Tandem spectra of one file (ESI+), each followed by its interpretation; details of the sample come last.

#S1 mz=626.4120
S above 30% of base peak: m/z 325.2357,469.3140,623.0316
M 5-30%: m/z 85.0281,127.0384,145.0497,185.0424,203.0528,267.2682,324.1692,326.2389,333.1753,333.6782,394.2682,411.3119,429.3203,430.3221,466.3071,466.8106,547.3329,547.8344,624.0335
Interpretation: Ion C30H60NO12+, likely [M+NH4]+ of C30H56O12; structure open. It comes off at 464 s.
Peaks: 85.0281 C4H5O2+; 127.0384 C6H7O3+; 145.0497 C6H9O4+; 267.2682 C18H35O+; 325.2357 C19H33O4+; 429.3203 C24H45O6+ loss of C6H15NO6

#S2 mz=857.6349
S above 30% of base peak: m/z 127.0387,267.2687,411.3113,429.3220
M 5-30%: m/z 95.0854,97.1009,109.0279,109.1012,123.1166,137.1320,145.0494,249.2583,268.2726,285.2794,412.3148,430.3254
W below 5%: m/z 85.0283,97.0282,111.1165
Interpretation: Ion formula probably C48H89O12+. It comes off at 465 s.
Peaks: 85.0283 C4H5O2+; 95.0854 C7H11+; 97.0282 C5H5O2+; 97.1009 C7H13+; 109.0279 C6H5O2+; 109.1012 C8H13+; 111.1165 C8H15+; 123.1166 C9H15+; 127.0387 C6H7O3+; 137.1320 C10H17+; 145.0494 C6H9O4+; 249.2583 C18H33+; 267.2687 C18H35O+; 285.2794 C18H37O2+; 411.3113 C24H43O5+; 429.3220 C24H45O6+

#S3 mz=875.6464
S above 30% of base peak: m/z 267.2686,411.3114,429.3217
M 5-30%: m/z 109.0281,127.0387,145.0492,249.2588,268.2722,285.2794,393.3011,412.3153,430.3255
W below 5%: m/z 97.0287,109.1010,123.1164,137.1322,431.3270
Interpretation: Ion C48H91O13+, likely [M+H]+ of C48H90O13; structure open. Class: Saccharolipids. It comes off at 465 s.
Structure candidates for C48H90O13 [M+H]+, most likely first: 0.12 CCCCCCCCCCCCCCCCCC(=O)OCC1OC(OC2OC(COC(=O)CCCCCCCCCCCCCCCCC)C(O)C(O)C2O)C(O)C(O)C1O; 0.07 CCCCCCCCCCCCCCCCCC(=O)OCC1OC(OC2(COC(=O)CCCCCCCCCCCCCCCCC)OC(CO)C(O)C2O)C(O)C(O)C1O; 0.06 CCCCCCCCC(CCCCCCCC)C(=O)OCC1OC(OC2OC(COC(=O)C(CCCCCCCC)CCCCCCCC)C(O)C(O)C2O)C(O)C(O)C1O; 0.75 none of these
Peaks: 97.0287 C5H5O2+; 109.0281 C6H5O2+; 109.1010 C8H13+; 123.1164 C9H15+; 127.0387 C6H7O3+; 137.1322 C10H17+; 145.0492 C6H9O4+; 267.2686 C18H35O+; 285.2794 C18H37O2+; 411.3114 C24H43O5+; 429.3217 C24H45O6+

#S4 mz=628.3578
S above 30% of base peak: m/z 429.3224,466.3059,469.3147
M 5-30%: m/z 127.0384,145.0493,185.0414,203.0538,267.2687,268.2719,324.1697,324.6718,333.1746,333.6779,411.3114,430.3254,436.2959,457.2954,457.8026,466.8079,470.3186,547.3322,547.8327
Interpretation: Small ions: 145.0493 C6H9O4+. It comes off at 466 s.

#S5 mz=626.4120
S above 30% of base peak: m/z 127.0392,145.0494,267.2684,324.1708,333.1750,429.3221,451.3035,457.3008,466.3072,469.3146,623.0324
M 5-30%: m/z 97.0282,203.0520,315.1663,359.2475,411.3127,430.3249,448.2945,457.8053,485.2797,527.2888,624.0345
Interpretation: Composition C30H60NO12+; not identified further. It comes off at 467 s.

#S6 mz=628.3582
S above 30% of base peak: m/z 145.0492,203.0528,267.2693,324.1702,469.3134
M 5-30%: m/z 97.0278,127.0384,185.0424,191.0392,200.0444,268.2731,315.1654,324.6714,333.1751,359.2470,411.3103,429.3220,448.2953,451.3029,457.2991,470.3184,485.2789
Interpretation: Small ions: 127.0384 C6H7O3+. Formula candidates: C30H56NNaO9P+ (86% of fragment height). It comes off at 468 s.

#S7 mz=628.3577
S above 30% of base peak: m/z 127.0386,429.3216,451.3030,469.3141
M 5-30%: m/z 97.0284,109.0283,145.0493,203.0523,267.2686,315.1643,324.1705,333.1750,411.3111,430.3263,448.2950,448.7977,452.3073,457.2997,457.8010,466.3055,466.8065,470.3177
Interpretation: Small ions: 145.0493 C6H9O4+, 127.0386 C6H7O3+, 109.0283 C6H5O2+, 97.0284 C5H5O2+. It comes off at 470 s.

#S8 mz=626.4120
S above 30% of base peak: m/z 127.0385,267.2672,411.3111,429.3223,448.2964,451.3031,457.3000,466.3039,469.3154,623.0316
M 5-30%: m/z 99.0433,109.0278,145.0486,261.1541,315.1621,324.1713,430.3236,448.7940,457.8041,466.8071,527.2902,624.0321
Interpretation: Composition C30H60NO12+; not identified further. It comes off at 473 s.

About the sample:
Source given for the study: food metagenome
Mass spectrometer: maXis
Material: food and beverage
Extract: ethanol
Method: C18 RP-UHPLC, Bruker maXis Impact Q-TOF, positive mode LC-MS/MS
Project: Global Foodomics dataset 3500
